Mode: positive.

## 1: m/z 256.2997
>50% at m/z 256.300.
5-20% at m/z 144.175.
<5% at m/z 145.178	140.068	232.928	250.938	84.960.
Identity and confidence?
Composition C17H38N+; not identified further. This scan alone may not settle the call. Confidence 0.97. Retention time: 5.9 min.

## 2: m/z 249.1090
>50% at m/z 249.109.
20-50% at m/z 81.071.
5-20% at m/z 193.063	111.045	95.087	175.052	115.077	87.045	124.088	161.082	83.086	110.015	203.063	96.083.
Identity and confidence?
Tentative composition C12H18NaO4+. This scan alone may not settle the call. Confidence 0.68. Retention time: 5.9 min.

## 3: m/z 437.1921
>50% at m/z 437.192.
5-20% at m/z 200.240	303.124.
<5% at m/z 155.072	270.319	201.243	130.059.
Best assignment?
Tentative composition C24H30NaO6+. This scan alone may not settle the call. Retention time: 5.9 min.

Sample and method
Sample origin: Homo sapiens
MS platform: Q Exactive
Preparation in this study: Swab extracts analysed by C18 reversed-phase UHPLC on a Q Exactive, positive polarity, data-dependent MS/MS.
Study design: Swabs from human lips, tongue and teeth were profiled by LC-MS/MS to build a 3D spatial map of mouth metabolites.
Method: C18 RP-UHPLC, Q Exactive, positive mode
Material: mouth swab
Project: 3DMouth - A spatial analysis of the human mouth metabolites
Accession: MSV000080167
